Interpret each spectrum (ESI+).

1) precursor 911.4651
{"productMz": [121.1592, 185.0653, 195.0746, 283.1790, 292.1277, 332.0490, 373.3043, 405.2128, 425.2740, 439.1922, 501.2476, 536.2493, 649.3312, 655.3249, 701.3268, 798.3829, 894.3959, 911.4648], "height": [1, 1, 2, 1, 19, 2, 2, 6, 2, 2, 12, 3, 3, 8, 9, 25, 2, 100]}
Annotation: [M+Na]+ of C46H64N8O10; a weak lead is CCC(C)C(NC(=O)C1CCCN1C(=O)CNC(=O)C1CCCN1C(=O)C(Cc1ccccc1)NC(=O)C1CCCN1C(=O)C(Cc1ccc(O)cc1)NC(=O)C(N)C(C)C)C(=O)O or something close to it. Likely class: Carboxylic acids and derivatives. Retention 3.1 min.
Peaks: 283.1790 C16H24N2NaO+ | 911.4648 C46H64N8NaO10+ precursor
Ranked candidates for C46H64N8O10 [M+Na]+: CCC(C)C(NC(=O)C1CCCN1C(=O)CNC(=O)C1CCCN1C(=O)C(Cc1ccccc1)NC(=O)C1CCCN1C(=O)C(Cc1ccc(O)cc1)NC(=O)C(N)C(C)C)C(=O)O, p=57% | not listed, p=43%

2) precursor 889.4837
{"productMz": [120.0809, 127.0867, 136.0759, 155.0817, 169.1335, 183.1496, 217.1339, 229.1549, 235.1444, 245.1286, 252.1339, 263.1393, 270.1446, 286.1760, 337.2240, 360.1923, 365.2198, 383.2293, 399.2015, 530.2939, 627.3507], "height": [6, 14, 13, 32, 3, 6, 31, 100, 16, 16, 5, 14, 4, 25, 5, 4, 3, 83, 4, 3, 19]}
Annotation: [M+H]+ of C46H64N8O10; a weak lead is CCC(C)C(NC(=O)C1CCCN1C(=O)CNC(=O)C1CCCN1C(=O)C(Cc1ccccc1)NC(=O)C1CCCN1C(=O)C(Cc1ccc(O)cc1)NC(=O)C(N)C(C)C)C(=O)O or something close to it. Likely class: Carboxylic acids and derivatives. Retention 3.1 min.
Peaks: 120.0809 C8H10N+ | 127.0867 C6H11N2O+ | 136.0759 C8H10NO+ | 155.0817 C7H11N2O2+ | 183.1496 C10H19N2O+ | 217.1339 C13H17N2O+ | 229.1549 C11H21N2O3+ | 235.1444 C13H19N2O2+ | 245.1286 C14H17N2O2+ | 252.1339 C12H18N3O3+ | 263.1393 C14H19N2O3+ | 270.1446 C12H20N3O4+ | 286.1760 C13H24N3O4+
Ranked candidates for C46H64N8O10 [M+H]+: CCC(C)C(NC(=O)C1CCCN1C(=O)CNC(=O)C1CCCN1C(=O)C(Cc1ccccc1)NC(=O)C1CCCN1C(=O)C(Cc1ccc(O)cc1)NC(=O)C(N)C(C)C)C(=O)O, p=37% | CCC(C)C(NC(=O)C1CCCN1C(=O)CNC(=O)C1CCCN1C(=O)C(Cc1ccccc1)NC(=O)C1CCCN1C(=O)C(NC(=O)C(N)Cc1ccc(O)cc1)C(C)C)C(=O)O (in silico), p=3% | not listed, p=60%

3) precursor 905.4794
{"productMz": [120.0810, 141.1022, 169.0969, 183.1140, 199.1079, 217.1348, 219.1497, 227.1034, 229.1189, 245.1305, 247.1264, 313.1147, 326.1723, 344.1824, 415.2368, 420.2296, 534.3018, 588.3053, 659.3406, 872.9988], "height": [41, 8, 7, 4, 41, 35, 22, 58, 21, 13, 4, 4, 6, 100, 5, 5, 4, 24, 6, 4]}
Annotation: [M+H]+ of C46H64N8O11; a weak lead is CC(NC(=O)C(NC(=O)C(N)Cc1ccccc1)C(C)C)C(=O)N1CCCC1C(=O)NC(Cc1ccccc1)C(=O)N1CCCC1C(=O)NC(CCC(=O)O)C(=O)NC(C(=O)O)C(C)C or something close to it. Likely class: Carboxylic acids and derivatives. Retention 3.1 min.
Peaks: 120.0810 C8H10N+ | 141.1022 C7H13N2O+ | 169.0969 C8H13N2O2+ | 199.1079 C9H15N2O3+ | 219.1497 C13H19N2O+
Ranked candidates for C46H64N8O11 [M+H]+: CC(NC(=O)C(NC(=O)C(N)Cc1ccccc1)C(C)C)C(=O)N1CCCC1C(=O)NC(Cc1ccccc1)C(=O)N1CCCC1C(=O)NC(CCC(=O)O)C(=O)NC(C(=O)O)C(C)C, p=68% | not listed, p=32%

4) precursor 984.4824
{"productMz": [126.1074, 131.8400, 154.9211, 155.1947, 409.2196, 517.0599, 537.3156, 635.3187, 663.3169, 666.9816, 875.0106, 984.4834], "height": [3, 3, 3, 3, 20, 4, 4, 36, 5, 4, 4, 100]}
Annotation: Ion formula probably C48H67N9NaO12+. This scan alone may not settle the call. Retention 3.2 min.

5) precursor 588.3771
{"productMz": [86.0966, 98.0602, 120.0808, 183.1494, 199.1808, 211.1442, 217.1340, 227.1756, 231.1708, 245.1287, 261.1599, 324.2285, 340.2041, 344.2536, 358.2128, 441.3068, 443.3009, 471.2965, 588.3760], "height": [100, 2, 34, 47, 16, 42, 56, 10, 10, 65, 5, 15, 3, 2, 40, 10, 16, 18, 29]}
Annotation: [M+H]+ of C31H49N5O6; a weak lead is CCC(C)C(NC(=O)C1CCCN1C(=O)C(N)Cc1ccccc1)C(=O)NC(CC(C)C)C(=O)NC(C(=O)O)C(C)C or something close to it. Likely class: Polypeptides. Retention 3.2 min.
Peaks: 86.0966 C5H12N+ | 120.0808 C8H10N+ | 183.1494 C10H19N2O+ | 199.1808 C11H23N2O+ | 211.1442 C11H19N2O2+ | 217.1340 C13H17N2O+ | 227.1756 C12H23N2O2+ | 231.1708 C11H23N2O3+ | 245.1287 C14H17N2O2+ | 261.1599 C15H21N2O2+ | 324.2285 C17H30N3O3+ | 358.2128 C20H28N3O3+ | 441.3068 C22H41N4O5+ loss of C9H9NO | 443.3009 C25H39N4O3+ loss of C6H11NO3 | 471.2965 C26H39N4O4+ loss of C5H11NO2 | 588.3760 C31H50N5O6+ precursor
Ranked candidates for C31H49N5O6 [M+H]+: CCC(C)C(NC(=O)C(NC(=O)C1CCCN1C(=O)C(N)Cc1ccccc1)C(C)CC)C(=O)NC(C(=O)O)C(C)C, p=30% | CCC(C)C(NC(=O)C1CCCN1C(=O)C(N)Cc1ccccc1)C(=O)NC(CC(C)C)C(=O)NC(C(=O)O)C(C)C, p=8% | not listed, p=62%

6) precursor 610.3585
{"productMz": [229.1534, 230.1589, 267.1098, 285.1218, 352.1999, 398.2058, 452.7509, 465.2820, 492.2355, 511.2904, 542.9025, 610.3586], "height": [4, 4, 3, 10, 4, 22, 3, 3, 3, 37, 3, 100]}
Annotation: [M+Na]+ of C31H49N5O6; a weak lead is CCC(C)C(NC(=O)C(NC(=O)C1CCCN1C(=O)C(N)Cc1ccccc1)C(C)CC)C(=O)NC(C(=O)O)C(C)C or something close to it. Likely class: Polypeptides. Retention 3.2 min.
Peaks: 230.1589 C7H21N5NaO2+ | 285.1218 C14H18N2NaO3+ | 492.2355 C27H35NNaO6+ loss of C4H14N4 | 610.3586 C31H49N5NaO6+ precursor

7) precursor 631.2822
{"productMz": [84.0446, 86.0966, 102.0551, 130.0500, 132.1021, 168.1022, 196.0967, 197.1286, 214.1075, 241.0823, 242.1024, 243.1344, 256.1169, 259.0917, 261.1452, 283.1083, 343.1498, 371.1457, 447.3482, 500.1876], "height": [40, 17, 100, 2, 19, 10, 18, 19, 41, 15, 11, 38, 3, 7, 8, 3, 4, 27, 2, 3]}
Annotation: Ion C27H43N4O13+, likely [M+H]+ of C27H42N4O13; structure open. Likely class: Carboxylic acids and derivatives. Retention 3.2 min.
Peaks: 84.0446 C4H6NO+ | 86.0966 C5H12N+ | 102.0551 C4H8NO2+ | 132.1021 C6H14NO2+ | 168.1022 C9H14NO2+ | 196.0967 C10H14NO3+ | 197.1286 C10H17N2O2+ | 214.1075 C10H16NO4+ | 241.0823 C10H13N2O5+ | 242.1024 C11H16NO5+ | 243.1344 C11H19N2O4+ | 259.0917 C10H15N2O6+ | 261.1452 C11H21N2O5+ | 371.1457 C16H23N2O8+
Ranked candidates for C27H42N4O13 [M+H]+: CC(C)CC(NC(=O)C(CCC(=O)O)NC(=O)C(CCC(=O)O)NC(=O)C(CC(C)C)NC(=O)C(=O)CCC(=O)O)C(=O)O (in silico), p=10% | CCC(C)C(NC(=O)C(CCC(=O)O)NC(=O)C(CCC(=O)O)NC(=O)C(CC(C)C)NC(=O)C(=O)CCC(=O)O)C(=O)O (in silico), p=3% | not listed, p=87%

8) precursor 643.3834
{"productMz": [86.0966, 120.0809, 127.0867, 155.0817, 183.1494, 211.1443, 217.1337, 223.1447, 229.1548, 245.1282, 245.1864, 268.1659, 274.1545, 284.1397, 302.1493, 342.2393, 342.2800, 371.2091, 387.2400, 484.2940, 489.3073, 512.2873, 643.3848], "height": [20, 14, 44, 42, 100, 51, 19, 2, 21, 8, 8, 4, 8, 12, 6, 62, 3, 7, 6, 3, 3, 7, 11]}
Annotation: [M+H]+ of C33H50N6O7; a weak lead is CCC(C)C(NC(=O)C1CCCN1C(=O)C(Cc1ccccc1)NC(=O)C1CCCN1C(=O)CN)C(=O)NC(CC(C)C)C(=O)O or something close to it. Likely class: Polypeptides. Retention 3.2 min.
Peaks: 86.0966 C5H12N+ | 120.0809 C8H10N+ | 127.0867 C6H11N2O+ | 155.0817 C7H11N2O2+ | 183.1494 C10H19N2O+ | 211.1443 C11H19N2O2+ | 217.1337 C13H17N2O+ | 229.1548 C11H21N2O3+ | 245.1282 C14H17N2O2+ | 245.1864 C12H25N2O3+ | 274.1545 C15H20N3O2+ | 284.1397 C16H18N3O2+ | 302.1493 C16H20N3O3+ | 342.2393 C17H32N3O4+ | 371.2091 C20H27N4O3+ | 387.2400 C21H31N4O3+ | 512.2873 C27H38N5O5+ loss of C6H13NO2 | 643.3848 C33H51N6O7+ precursor
Ranked candidates for C33H50N6O7 [M+H]+: CCC(C)C(NC(=O)C(NC(=O)C1CCCN1C(=O)C(Cc1ccccc1)NC(=O)C1CCCN1C(=O)CN)C(C)CC)C(=O)O, p=20% | CCC(C)C(NC(=O)C1CCCN1C(=O)C(Cc1ccccc1)NC(=O)C1CCCN1C(=O)CN)C(=O)NC(CC(C)C)C(=O)O, p=8% | not listed, p=72%

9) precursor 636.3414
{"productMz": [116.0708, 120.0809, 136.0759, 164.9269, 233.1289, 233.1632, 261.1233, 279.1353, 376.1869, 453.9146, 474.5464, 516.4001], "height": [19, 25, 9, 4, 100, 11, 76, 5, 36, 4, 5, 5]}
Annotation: Ion C34H46N5O7+, likely [M+H]+ of C34H45N5O7; structure open. This scan alone may not settle the call. Retention 3.2 min.
Peaks: 116.0708 C5H10NO2+ | 120.0809 C8H10N+ | 136.0759 C8H10NO+ | 233.1289 C13H17N2O2+ | 261.1233 C14H17N2O3+ | 279.1353 C14H19N2O4+ | 376.1869 C19H26N3O5+

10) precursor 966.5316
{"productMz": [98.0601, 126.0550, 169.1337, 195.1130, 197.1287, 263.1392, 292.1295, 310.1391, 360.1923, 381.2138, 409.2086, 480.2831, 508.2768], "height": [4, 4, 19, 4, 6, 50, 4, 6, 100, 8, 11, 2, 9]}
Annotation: Ion C48H72N9O12+, likely [M+H]+ of C48H71N9O12; structure open. Retention 3.2 min.
Peaks: 126.0550 C6H8NO2+ | 169.1337 C9H17N2O+ | 197.1287 C10H17N2O2+ | 263.1392 C14H19N2O3+ | 310.1391 C14H20N3O5+

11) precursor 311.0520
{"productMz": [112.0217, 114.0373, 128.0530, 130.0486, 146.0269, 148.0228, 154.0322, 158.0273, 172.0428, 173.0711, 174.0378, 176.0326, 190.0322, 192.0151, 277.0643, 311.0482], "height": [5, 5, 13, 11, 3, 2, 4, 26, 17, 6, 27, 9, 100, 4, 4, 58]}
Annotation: Tentative formulas, best first: C13H15N2O3S2+, score 0.76. The first would be C13H14N2O3S2 as [M+H]+. If C13H15N2O3S2+: main product ions: 277.0643 C13H13N2O3S+, 192.0151 C6H10NO2S2+, 190.0322 C10H8NOS+, 174.0378 C10H8NS+, 173.0711 C10H9N2O+, 172.0428 C7H10NO2S+, 158.0273 C6H8NO2S+, 154.0322 C7H8NOS+, 128.0530 C6H10NS+, 114.0373 C5H8NS+, 112.0217 C5H6NS+. Retention 3.2 min.

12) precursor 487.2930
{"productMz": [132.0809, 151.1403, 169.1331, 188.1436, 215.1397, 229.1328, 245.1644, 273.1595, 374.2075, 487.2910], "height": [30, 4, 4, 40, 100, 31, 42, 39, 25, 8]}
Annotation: Ion C26H39N4O5+, likely [M+H]+ of C26H38N4O5; structure open. Retention 3.3 min.
Peaks: 132.0809 C9H10N+ | 169.1331 C9H17N2O+ | 188.1436 C13H18N+ | 215.1397 C10H19N2O3+ | 229.1328 C14H17N2O+ | 245.1644 C15H21N2O+ | 273.1595 C16H21N2O2+ | 374.2075 C20H28N3O4+ loss of C6H11NO | 487.2910 C26H39N4O5+ precursor

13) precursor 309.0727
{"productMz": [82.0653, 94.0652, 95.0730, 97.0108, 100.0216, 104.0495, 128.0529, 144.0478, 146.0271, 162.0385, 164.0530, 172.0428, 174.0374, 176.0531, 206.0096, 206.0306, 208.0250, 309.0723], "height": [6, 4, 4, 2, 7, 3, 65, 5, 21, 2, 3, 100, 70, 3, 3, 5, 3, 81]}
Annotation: Tentatively CN1C(C(=O)O)CSC1C1CSC(c2ccccc2)=N1 (C14H16N2O2S2, [M+H]+). Likely class: Carboxylic acids and derivatives. Retention 3.3 min.
Peaks: 82.0653 C5H8N+ | 94.0652 C6H8N+ | 100.0216 C4H6NS+ | 128.0529 C6H10NS+ loss of C8H7NO2S | 144.0478 C6H10NOS+ loss of C8H7NOS | 146.0271 C5H8NO2S+ loss of C9H9NS | 172.0428 C7H10NO2S+ loss of C7H7NS | 174.0374 C10H8NS+ loss of C4H9NO2S | 206.0306 C7H12NO2S2+ loss of C7H5N | 309.0723 C14H17N2O2S2+ precursor
Ranked candidates for C14H16N2O2S2 [M+H]+: CN1C(C(=O)O)CSC1C1CSC(c2ccccc2)=N1, p=60% | not listed, p=40%

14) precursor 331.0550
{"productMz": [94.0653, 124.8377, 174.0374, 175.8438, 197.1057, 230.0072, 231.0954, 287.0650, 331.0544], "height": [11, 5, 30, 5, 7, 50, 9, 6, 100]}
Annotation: Tentatively CN1C(C(=O)O)CSC1C1CSC(c2ccccc2)=N1 (C14H16N2O2S2, [M+Na]+). Likely class: Carboxylic acids and derivatives. Another ion of the same compound would help confirm this. Retention 3.3 min.
Peaks: 94.0653 C6H8N+ | 197.1057 C11H14N2Na+ loss of C3H2O2S2 | 230.0072 C10H9NNaS2+ loss of C4H7NO2 | 231.0954 C13H15N2S+ loss of CHNaO2S | 287.0650 C13H16N2NaS2+ loss of CO2 | 331.0544 C14H16N2NaO2S2+ precursor

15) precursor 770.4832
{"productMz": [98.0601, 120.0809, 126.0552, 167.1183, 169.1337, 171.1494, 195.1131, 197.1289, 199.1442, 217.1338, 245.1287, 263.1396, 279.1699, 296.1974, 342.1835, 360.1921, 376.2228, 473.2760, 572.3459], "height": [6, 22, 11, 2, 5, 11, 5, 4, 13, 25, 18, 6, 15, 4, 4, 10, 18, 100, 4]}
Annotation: Ion C40H64N7O8+, likely [M+H]+ of C40H63N7O8; structure open. Retention 3.3 min.
Peaks: 98.0601 C5H8NO+ | 120.0809 C8H10N+ | 126.0552 C6H8NO2+ | 169.1337 C9H17N2O+ | 171.1494 C9H19N2O+ | 195.1131 C10H15N2O2+ | 197.1289 C10H17N2O2+ | 199.1442 C10H19N2O2+ | 217.1338 C13H17N2O+ | 245.1287 C14H17N2O2+ | 263.1396 C14H19N2O3+ | 279.1699 C15H23N2O3+ | 376.2228 C20H30N3O4+ | 473.2760 C25H37N4O5+ | 572.3459 C30H46N5O6+ loss of C10H18N2O2
Ranked candidates for C40H63N7O8 [M+H]+: CC(C)CC(NC(=O)C(Cc1ccccc1)NC(=O)C1CCCN1C(=O)C1CCCN1C(=O)C(NC(=O)C(NC(=O)C(N)C(C)C)C(C)C)C(C)C)C(=O)O (in silico), p=14% | not listed, p=86%

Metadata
Organisms in the study include: Pseudomonas, Bacillus
Instrument: Q Exactive
Sample metadata: time: 72 hours; strain: 1606
Dataset: Pseud Bac timecourse
